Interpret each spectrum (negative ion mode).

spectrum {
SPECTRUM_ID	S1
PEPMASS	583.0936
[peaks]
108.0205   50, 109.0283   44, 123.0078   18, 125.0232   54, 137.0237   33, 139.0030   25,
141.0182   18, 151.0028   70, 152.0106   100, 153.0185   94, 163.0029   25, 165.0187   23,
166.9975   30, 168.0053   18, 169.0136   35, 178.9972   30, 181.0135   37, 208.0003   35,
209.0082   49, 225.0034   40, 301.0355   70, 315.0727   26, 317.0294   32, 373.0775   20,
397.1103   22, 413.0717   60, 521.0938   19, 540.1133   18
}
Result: By mass alone: 108.0205 C4H2N3O-. Energy setting: 27.5.

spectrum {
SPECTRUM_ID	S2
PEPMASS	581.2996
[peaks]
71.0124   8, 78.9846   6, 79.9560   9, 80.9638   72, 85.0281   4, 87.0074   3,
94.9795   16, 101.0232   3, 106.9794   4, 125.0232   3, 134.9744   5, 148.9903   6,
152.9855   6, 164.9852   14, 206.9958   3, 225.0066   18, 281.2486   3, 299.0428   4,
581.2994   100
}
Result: Tentative composition C27H49O11S-. This spectrum alone may not be enough to confirm it. Energy setting: 27.5.

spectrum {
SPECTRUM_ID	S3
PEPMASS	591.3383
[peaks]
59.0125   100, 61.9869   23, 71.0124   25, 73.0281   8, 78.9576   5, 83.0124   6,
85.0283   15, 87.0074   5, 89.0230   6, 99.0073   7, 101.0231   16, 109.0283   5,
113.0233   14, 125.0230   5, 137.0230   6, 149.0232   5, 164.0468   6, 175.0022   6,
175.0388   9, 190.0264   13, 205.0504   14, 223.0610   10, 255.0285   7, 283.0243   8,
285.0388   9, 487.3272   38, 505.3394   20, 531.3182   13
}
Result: Neutral losses: C2H4O2 to 531.3182, C3H2O3 to 505.3394. Energy setting: 27.5.

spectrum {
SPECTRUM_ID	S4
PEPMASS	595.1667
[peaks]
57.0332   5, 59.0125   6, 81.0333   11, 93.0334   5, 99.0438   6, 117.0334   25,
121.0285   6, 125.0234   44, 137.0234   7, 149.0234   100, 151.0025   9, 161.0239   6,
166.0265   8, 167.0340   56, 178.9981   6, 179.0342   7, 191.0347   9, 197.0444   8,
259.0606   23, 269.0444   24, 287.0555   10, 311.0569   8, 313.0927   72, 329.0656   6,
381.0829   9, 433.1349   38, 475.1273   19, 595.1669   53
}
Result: Ion formula C27H31O15-; adduct and structure open. Energy setting: 27.5.

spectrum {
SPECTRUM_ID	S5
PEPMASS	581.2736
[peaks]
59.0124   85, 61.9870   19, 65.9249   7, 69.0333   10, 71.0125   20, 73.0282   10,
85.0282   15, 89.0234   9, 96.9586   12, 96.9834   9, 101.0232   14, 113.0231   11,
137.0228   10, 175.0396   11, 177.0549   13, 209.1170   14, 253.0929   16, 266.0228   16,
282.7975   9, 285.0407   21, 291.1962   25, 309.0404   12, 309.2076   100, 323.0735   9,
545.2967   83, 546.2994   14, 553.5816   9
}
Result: Ion formula C27H46ClO11-; adduct and structure open. Energy setting: 27.5.

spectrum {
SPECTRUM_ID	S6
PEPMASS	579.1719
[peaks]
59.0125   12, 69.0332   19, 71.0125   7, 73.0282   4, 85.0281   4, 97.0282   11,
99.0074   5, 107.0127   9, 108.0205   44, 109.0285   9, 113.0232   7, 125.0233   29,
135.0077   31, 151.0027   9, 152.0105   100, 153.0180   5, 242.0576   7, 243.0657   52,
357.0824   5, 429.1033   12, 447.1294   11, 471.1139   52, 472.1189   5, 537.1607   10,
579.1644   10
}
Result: Likely formula C27H32O14 ([M-H]-, ion C27H31O14-). Energy setting: 27.5.

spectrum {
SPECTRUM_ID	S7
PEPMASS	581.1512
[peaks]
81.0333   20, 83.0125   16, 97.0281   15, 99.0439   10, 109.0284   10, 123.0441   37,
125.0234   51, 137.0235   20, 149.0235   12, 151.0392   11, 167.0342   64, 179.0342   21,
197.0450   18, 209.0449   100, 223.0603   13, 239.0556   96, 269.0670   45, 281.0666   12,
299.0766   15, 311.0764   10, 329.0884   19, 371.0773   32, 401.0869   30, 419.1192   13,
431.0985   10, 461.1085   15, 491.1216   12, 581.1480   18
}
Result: Likely O=C1CC(c2ccc(O)c(O)c2)Oc2c1c(OC1OC(CO)C(O)C(O)C1O)cc(O)c2C1OCC(O)C(O)C1O or a close isomer (C26H30O15, [M-H]-). Energy setting: 27.5.
Peak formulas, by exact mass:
151.0392 C8H7O3-
167.0342 C8H7O4-
179.0342 C9H7O4-
197.0450 C9H9O5-
209.0449 C10H9O5-
239.0556 C11H11O6-
269.0670 C12H13O7-
281.0666 C13H13O7-
299.0766 C13H15O8-
329.0884 C14H17O9-
371.0773 C19H15O8-
401.0869 C20H17O9-
419.1192 C17H23O12-
431.0985 C21H19O10-
461.1085 C22H21O11-
581.1480 C26H29O15- (precursor)

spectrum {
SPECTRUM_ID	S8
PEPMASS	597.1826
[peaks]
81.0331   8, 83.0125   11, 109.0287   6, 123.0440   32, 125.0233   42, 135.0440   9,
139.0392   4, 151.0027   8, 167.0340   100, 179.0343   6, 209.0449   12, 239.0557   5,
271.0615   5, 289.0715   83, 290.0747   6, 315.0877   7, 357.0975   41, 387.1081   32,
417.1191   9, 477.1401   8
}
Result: Ion formula C27H33O15-; adduct and structure open. Energy setting: 27.5.

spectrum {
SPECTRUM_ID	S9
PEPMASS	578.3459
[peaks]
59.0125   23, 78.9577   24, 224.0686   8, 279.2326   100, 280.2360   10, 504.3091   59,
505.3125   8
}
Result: Tentatively the lipid LPC 18:2 (C26H50NO7P, [M+CH3COO]-). Energy setting: 27.5.
Peak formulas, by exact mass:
224.0686 C7H15NO5P-
279.2326 C18H31O2-
504.3091 C25H47NO7P- (loss of C3H6O2)

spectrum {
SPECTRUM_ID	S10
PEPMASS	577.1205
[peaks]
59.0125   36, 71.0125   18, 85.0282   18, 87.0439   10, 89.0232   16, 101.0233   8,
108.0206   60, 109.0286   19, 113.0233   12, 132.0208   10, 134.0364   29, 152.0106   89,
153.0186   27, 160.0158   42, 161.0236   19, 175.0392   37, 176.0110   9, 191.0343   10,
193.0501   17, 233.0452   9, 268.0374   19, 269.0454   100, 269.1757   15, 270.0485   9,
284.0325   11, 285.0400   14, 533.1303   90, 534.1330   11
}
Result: Neutral losses: CO2 to 533.1303. By mass alone: 108.0206 C4H2N3O-. Energy setting: 27.5.

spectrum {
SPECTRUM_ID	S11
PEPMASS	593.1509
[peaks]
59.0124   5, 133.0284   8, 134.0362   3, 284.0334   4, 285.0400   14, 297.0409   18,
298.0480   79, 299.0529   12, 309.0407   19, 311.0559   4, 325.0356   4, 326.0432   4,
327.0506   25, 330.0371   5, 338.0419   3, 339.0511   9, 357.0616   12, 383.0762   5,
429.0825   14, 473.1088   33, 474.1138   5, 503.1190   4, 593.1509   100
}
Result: [M-H]- of C27H30O15; a weak lead is Orientin 2''-O-rhamnoside, CC1OC(OC2C(c3c(O)cc(O)c4c(=O)cc(-c5ccc(O)c(O)c5)oc34)OC(CO)C(O)C2O)C(O)C(O)C1O or something close to it. Likely class: Flavonoids. Energy setting: 27.5.
Peak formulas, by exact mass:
285.0400 C15H9O6-
297.0409 C16H9O6-
298.0480 C16H10O6-•
309.0407 C17H9O6-
311.0559 C17H11O6-
325.0356 C17H9O7-
327.0506 C17H11O7-
339.0511 C18H11O7-
357.0616 C18H13O8-
429.0825 C21H17O10-
473.1088 C23H21O11-
503.1190 C24H23O12- (loss of C3H6O3)
593.1509 C27H29O15- (precursor)
Ranked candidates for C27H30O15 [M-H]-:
Orientin 2''-O-rhamnoside, CC1OC(OC2C(c3c(O)cc(O)c4c(=O)cc(-c5ccc(O)c(O)c5)oc34)OC(CO)C(O)C2O)C(O)C(O)C1O, p=0.38
2''-O-rhamnosylisoorietin, CC1OC(OC2C(c3c(O)cc4oc(-c5ccc(O)c(O)c5)cc(=O)c4c3O)OC(CO)C(O)C2O)C(O)C(O)C1O, p=0.08
none of these, p=0.54

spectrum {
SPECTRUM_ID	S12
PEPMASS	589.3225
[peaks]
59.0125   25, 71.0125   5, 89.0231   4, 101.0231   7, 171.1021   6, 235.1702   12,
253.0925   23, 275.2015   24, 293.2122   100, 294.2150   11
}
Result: Tentatively the lipid MGMG 19:3;O (C28H48O10, [M+HCOO]-). Energy setting: 27.5.
Peak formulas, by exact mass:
171.1021 C9H15O3-
235.1702 C15H23O2-
253.0925 C9H17O8-
275.2015 C18H27O2-
293.2122 C18H29O3-

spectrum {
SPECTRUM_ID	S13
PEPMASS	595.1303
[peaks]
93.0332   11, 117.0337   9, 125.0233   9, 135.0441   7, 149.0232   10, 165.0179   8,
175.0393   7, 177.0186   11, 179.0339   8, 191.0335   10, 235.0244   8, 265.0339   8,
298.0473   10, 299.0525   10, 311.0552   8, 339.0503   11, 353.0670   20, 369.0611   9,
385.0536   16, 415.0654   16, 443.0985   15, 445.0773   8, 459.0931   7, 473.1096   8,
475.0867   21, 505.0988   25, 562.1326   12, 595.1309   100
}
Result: Likely formula C26H28O16 ([M-H]-, ion C26H27O16-). Energy setting: 27.5.

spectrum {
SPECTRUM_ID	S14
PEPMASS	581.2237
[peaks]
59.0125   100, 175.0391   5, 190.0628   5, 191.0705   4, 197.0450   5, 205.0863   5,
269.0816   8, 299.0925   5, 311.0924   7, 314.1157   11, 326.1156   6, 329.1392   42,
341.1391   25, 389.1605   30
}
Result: Tentative composition C28H37O13-. Energy setting: 27.5.
Peak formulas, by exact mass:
197.0450 C9H9O5-
205.0863 C12H13O3-
269.0816 C16H13O4-
299.0925 C17H15O5-
311.0924 C18H15O5-
314.1157 C18H18O5-•
329.1392 C19H21O5-
341.1391 C20H21O5-
389.1605 C21H25O7-

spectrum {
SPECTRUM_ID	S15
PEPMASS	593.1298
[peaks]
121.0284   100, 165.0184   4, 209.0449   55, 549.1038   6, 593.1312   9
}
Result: Likely formula C30H26O13 ([M-H]-, ion C30H25O13-). Energy setting: 27.5.

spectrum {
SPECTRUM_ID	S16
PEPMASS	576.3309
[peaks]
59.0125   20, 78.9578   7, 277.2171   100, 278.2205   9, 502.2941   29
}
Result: Likely formula C26H48NO7P ([M+CH3COO]-, ion C28H51NO9P-). Likely class: Glycerophospholipids. Energy setting: 27.5.
Peak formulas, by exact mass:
277.2171 C18H29O2-
502.2941 C25H45NO7P- (loss of C3H6O2)

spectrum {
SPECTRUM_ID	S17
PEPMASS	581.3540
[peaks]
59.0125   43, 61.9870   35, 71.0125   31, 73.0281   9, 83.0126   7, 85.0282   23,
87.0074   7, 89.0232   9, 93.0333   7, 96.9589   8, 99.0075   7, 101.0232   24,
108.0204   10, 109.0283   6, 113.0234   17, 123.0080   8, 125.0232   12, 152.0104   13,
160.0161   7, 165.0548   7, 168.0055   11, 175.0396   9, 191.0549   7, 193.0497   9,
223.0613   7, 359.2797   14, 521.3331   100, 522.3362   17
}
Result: Neutral losses: C2H4O2 to 521.3331. By mass alone: 108.0204 C4H2N3O-. Energy setting: 27.5.

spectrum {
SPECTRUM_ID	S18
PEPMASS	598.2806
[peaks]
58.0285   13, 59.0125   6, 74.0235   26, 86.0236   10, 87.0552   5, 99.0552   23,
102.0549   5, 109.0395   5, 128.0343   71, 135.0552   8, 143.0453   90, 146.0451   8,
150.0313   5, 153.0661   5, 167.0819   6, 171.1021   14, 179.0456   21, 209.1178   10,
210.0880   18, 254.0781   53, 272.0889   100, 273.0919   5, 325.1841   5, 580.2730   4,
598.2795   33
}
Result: Likely formula C28H45N3O9S ([M-H]-, ion C28H44N3O9S-). Energy setting: 27.5.

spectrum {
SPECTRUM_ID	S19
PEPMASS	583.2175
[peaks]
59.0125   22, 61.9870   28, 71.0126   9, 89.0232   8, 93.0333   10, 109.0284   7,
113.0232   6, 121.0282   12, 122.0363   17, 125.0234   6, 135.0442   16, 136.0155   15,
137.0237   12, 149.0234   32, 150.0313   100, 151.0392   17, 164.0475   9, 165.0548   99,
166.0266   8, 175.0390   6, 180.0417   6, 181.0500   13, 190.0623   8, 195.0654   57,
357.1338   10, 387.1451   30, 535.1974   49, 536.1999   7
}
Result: By mass alone: 150.0313 C6H4N3O2-, 122.0363 C5H4N3O-. Energy setting: 27.5.

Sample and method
Study organism: Wisteria sinensis
Mass spectrometer: Q Exactive
Title: Reference metabolome of Wisteria sinensis, several tissues, redundant spectra removed
